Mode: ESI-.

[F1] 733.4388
<5% at m/z 83.050	95.014 [C5H3O2-]	152.997	249.062 [C9H13O8-].
5-20% at m/z 59.014 [C2H3O2-]	71.014 [C3H3O2-]	72.993 [C2HO3-]	75.009 [C2H3O3-]	87.009 [C3H3O3-]	99.009 [C4H3O3-]	209.118 [C12H17O3-]	256.236	689.411 [C35H61O13- (C2H4O lost)]	716.433.
>20% at m/z 61.988	85.030 [C4H5O2-]	113.025 [C5H5O3-]	201.113 [C10H17O4-]	255.233 [C16H31O2-]	715.428 [C37H63O13- (H2O lost)]	733.439 [precursor].
Interpretation: Ion formula probably C37H65O14-. (p = 0.81). Collision energy 27.5.

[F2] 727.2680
<5% at m/z 103.004 [C3H3O4-]	108.022	111.082 [C7H11O-]	115.004 [C4H3O4-]	129.020 [C5H5O4-]	184.143	191.050	227.129 [C12H19O4-].
5-20% at m/z 57.035 [C3H5O-]	59.014 [C2H3O2-]	72.993 [C2HO3-]	75.009 [C2H3O3-]	87.009 [C3H3O3-]	89.024 [C3H5O3-]	95.014 [C5H3O2-]	99.009 [C4H3O3-]	152.012 [C7H4O4-•]	165.129 [C11H17O-]	191.020 [C6H7O7-]	249.061 [C9H13O8-]	267.072 [C9H15O9-]	415.197 [C20H31O9-]	551.232.
>20% at m/z 71.014 [C3H3O2-]	85.030 [C4H5O2-]	113.025 [C5H5O3-]	183.139 [C11H19O2-]	727.266 [precursor].
Interpretation: C30H47O20-; most likely C30H48O20 as [M-H]-. No structure assigned. (p = 0.77). Collision energy 27.5.

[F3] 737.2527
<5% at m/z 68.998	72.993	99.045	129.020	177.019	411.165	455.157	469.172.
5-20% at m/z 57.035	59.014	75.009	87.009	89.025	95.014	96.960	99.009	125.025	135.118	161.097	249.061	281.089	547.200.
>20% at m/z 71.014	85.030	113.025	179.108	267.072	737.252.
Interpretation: Tentative formulas, best first: C31H45O20-, score 0.88. If C31H45O20-: fragment formulas: 469.172 C22H29O11-, 455.157 C21H27O11-, 281.089 C10H17O9-, 267.072 C9H15O9-, 249.061 C9H13O8-, 179.108 C11H15O2-, 177.019 C9H5O4-, 161.097 C11H13O-, 135.118 C10H15-, 129.020 C5H5O4-, 125.025 C6H5O3-, 113.025 C5H5O3-, 99.045 C5H7O2-, 99.009 C4H3O3-, 95.014 C5H3O2-, 89.025 C3H5O3-, 87.009 C3H3O3-, 85.030 C4H5O2-, 75.009 C2H3O3-, 72.993 C2HO3-, 71.014 C3H3O2-, 68.998 C3HO2-, 59.014 C2H3O2-, 57.035 C3H5O-. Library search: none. Collision energy 27.5.

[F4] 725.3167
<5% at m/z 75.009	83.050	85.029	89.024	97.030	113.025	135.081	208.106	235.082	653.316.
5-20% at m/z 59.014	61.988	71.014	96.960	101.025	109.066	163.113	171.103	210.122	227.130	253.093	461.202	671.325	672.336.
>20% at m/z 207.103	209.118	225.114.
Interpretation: By mass alone: 171.103 C9H15O3-, 163.113 C11H15O-, 109.066 C7H9O-, 101.025 C4H5O3-, 71.014 C3H3O2-, 59.014 C2H3O2-. Formula: undetermined. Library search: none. Collision energy 27.5.

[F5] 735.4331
<5% at m/z 71.014	101.025	179.144	235.082 [C9H15O7-]	275.202 [C18H27O2-].
5-20% at m/z 59.014 [C2H3O2-]	195.139 [C12H19O2-]	205.124 [C13H17O2-]	224.138	253.093 [C9H17O8-]	294.216	459.224 [C22H35O10-].
>20% at m/z 223.134 [C13H19O3-]	293.213 [C18H29O3-].
Interpretation: Ion formula probably C40H63O12-. (p = 0.51). Collision energy 27.5.

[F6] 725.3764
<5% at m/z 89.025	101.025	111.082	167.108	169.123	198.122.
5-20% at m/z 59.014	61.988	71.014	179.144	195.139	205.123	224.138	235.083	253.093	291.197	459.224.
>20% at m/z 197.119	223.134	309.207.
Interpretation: Tentative formulas, best first: C37H57O14-, score 0.85. If C37H57O14-: fragment formulas: 459.224 C22H35O10-, 309.207 C18H29O4-, 291.197 C18H27O3-, 253.093 C9H17O8-, 235.083 C9H15O7-, 223.134 C13H19O3-, 205.123 C13H17O2-, 197.119 C11H17O3-, 195.139 C12H19O2-, 179.144 C12H19O-, 169.123 C10H17O2-, 167.108 C10H15O2-, 111.082 C7H11O-, 71.014 C3H3O2-, 59.014 C2H3O2-. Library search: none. Collision energy 27.5.

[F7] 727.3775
<5% at m/z 97.030 [C5H5O2-].
5-20% at m/z 57.034 [C3H5O-]	61.988	73.029 [C3H5O2-]	83.014 [C4H3O2-]	87.009 [C3H3O3-]	89.025 [C3H5O3-]	95.014 [C5H3O2-]	96.960	99.009 [C4H3O3-]	111.009 [C5H3O3-]	119.051 [C8H7O-]	125.024 [C6H5O3-]	161.046 [C6H9O5-]	191.021 [C6H7O7-]	317.270 [C18H37O4-]	461.315	479.324 [C24H47O9-]	642.381.
>20% at m/z 59.014 [C2H3O2-]	71.014 [C3H3O2-]	85.030 [C4H5O2-]	101.025 [C4H5O3-]	113.025 [C5H5O3-]	623.365 [C30H55O13-]	624.368	641.377 [C30H57O14- (C3H2O3 lost)]	683.387 [C32H59O15- (CO2 lost)].
Interpretation: C33H59O17-; most likely C33H60O17 as [M-H]-. No structure assigned. (p = 0.77). Collision energy 27.5.

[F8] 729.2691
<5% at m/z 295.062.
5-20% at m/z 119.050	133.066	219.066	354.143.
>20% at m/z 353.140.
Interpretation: Tentative formulas, best first: C27H45N4O19-, score 0.55. If C27H45N4O19-: main product ions: 353.140 C21H21O5-, 219.066 C12H11O4-, 133.066 C9H9O-, 119.050 C8H7O-. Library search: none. Collision energy 27.5.

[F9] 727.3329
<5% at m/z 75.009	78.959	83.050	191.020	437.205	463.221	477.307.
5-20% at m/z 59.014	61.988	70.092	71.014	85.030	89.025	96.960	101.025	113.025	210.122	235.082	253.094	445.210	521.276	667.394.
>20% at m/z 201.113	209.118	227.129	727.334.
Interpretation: By mass alone: 113.025 C5H5O3-, 101.025 C4H5O3-, 89.025 C3H5O3-, 85.030 C4H5O2-, 71.014 C3H3O2-, 59.014 C2H3O2-. Formula: undetermined. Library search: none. Collision energy 27.5.

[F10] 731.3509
<5% at m/z 83.014	87.009	95.014	125.024	143.035	161.046 [C6H9O5-]	483.298	688.363.
5-20% at m/z 61.988	73.030 [C3H5O2-]	85.030 [C4H5O2-]	98.964	113.025 [C5H5O3-]	116.929	119.035 [C4H7O4-]	628.341	646.351	687.361 [C34H55O14- (CO2 lost)].
>20% at m/z 59.014 [C2H3O2-]	71.014 [C3H3O2-]	89.025 [C3H5O3-]	96.960	98.956	101.025 [C4H5O3-]	627.339 [C32H51O12-]	645.350 [C32H53O13- (C3H2O3 lost)].
Interpretation: Ion formula C35H55O16-; adduct and structure open. (p = 0.95). Collision energy 27.5.

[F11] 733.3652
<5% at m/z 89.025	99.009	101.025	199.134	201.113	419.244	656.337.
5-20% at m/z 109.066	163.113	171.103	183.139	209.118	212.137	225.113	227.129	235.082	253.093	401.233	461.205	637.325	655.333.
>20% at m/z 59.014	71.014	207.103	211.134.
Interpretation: By mass alone: 171.103 C9H15O3-, 163.113 C11H15O-, 109.066 C7H9O-, 71.014 C3H3O2-, 59.014 C2H3O2-. Formula: undetermined. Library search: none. Collision energy 27.5.

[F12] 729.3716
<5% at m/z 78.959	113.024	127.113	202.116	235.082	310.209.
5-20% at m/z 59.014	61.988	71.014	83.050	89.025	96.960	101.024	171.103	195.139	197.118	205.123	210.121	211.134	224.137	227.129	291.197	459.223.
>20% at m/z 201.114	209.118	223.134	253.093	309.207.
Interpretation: By mass alone: 171.103 C9H15O3-, 101.024 C4H5O3-, 89.025 C3H5O3-, 83.050 C5H7O-, 71.014 C3H3O2-, 59.014 C2H3O2-. Formula: undetermined. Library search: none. Collision energy 27.5.

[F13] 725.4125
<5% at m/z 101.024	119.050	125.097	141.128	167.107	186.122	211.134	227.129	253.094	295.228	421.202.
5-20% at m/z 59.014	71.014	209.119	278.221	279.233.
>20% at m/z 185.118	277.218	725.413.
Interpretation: By mass alone: 71.014 C3H3O2-, 59.014 C2H3O2-. Formula: undetermined. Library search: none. Collision energy 27.5.

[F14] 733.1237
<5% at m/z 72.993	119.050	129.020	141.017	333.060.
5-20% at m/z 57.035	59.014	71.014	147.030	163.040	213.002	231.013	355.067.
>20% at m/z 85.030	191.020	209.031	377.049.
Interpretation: By mass alone: 147.030 C5H7O5-, 85.030 C4H5O2-, 71.014 C3H3O2-, 59.014 C2H3O2-, 57.035 C3H5O-. Formula: undetermined. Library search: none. Collision energy 27.5.

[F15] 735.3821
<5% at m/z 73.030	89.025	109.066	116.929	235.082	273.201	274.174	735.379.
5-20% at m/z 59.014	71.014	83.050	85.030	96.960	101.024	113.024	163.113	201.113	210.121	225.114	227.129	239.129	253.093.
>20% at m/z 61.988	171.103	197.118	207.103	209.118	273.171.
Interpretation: Tentative formulas, best first: C48H51N2O5-, score 0.57; C36H55N4O12-, score 0.15. If C48H51N2O5-: fragment formulas: 273.171 C14H25O5-, 239.129 C13H19O4-, 227.129 C12H19O4-, 225.114 C12H17O4-, 209.118 C12H17O3-, 207.103 C12H15O3-, 201.113 C10H17O4-, 197.118 C11H17O3-, 171.103 C9H15O3-, 163.113 C11H15O-, 113.024 C5H5O3-, 101.024 C4H5O3-, 89.025 C3H5O3-, 85.030 C4H5O2-, 83.050 C5H7O-, 71.014 C3H3O2-, 59.014 C2H3O2-. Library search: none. Collision energy 27.5.

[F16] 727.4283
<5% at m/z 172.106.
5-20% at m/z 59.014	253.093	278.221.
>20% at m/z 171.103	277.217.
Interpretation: By mass alone: 171.103 C9H15O3-, 59.014 C2H3O2-. Formula: undetermined. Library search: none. Collision energy 27.5.

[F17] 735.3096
<5% at m/z 72.993	83.014 [C4H3O2-]	87.009	209.119	225.114 [C12H17O4-]	564.309.
5-20% at m/z 73.030 [C3H5O2-]	85.030 [C4H5O2-]	89.025 [C3H5O3-]	95.014 [C5H3O2-]	101.025 [C4H5O3-]	119.035 [C4H7O4-]	125.025 [C6H5O3-]	143.035 [C6H7O4-]	161.046 [C6H9O5-]	171.103 [C9H15O3-]	273.172 [C14H25O5-]	527.286 [C27H43O10-]	546.302	587.308 [C29H47O12-]	605.319 [C29H49O13-].
>20% at m/z 59.014 [C2H3O2-]	61.988	71.014 [C3H3O2-]	96.960	113.025 [C5H5O3-]	545.297 [C27H45O11-]	563.308 [C27H47O12-].
Interpretation: Ion formula probably C33H51O18-. (p = 0.63). Collision energy 27.5.

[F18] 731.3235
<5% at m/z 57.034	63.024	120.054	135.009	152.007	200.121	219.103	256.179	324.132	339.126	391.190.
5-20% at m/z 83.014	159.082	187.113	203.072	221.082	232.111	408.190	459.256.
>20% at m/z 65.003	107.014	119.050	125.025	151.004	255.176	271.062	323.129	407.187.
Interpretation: Tentative formulas, best first: C45H47O9-, score 0.70. If right, neutral C45H48O9, [M-H]-. If C45H47O9-: peaks explained: 459.256 C30H35O4-, 407.187 C25H27O5-, 323.129 C20H19O4-, 271.062 C15H11O5-, 255.176 C18H23O-, 221.082 C12H13O4-, 203.072 C12H11O3-, 187.113 C13H15O-, 159.082 C11H11O-, 125.025 C6H5O3-, 119.050 C8H7O-, 83.014 C4H3O2-, 65.003 C4HO-, 63.024 C5H3-, 57.034 C3H5O-. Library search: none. Collision energy 27.5.

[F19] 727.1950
5-20% at m/z 57.035 [C3H5O-]	69.035 [C4H5O-]	71.014 [C3H3O2-]	73.030 [C3H5O2-]	83.014 [C4H3O2-]	103.040 [C4H7O3-]	109.030 [C6H5O2-]	111.009 [C5H3O3-]	115.004 [C4H3O4-]	127.040 [C6H7O3-]	139.004	157.014 [C6H5O5-]	303.073 [C12H15O9-]	345.084 [C14H17O10-]	387.094 [C16H19O11-]	405.105 [C16H21O12-]	623.145	709.180	727.196 [precursor].
>20% at m/z 59.014 [C2H3O2-]	85.030 [C4H5O2-]	87.009 [C3H3O3-]	95.014 [C5H3O2-]	97.030 [C5H5O2-]	113.025 [C5H5O3-]	175.025 [C6H7O6-]	199.025 [C8H7O6-]	217.035 [C8H9O7-].
Interpretation: C28H39O22-; most likely C28H40O22 as [M-H]-. No structure assigned. (p = 0.75). Collision energy 27.5.

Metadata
Source given for the study: Rhynchosia volubilis
Mass spectrometer: Q Exactive
Project: Reference metabolome of Rhynchosia volubilis, several tissues, redundant spectra removed
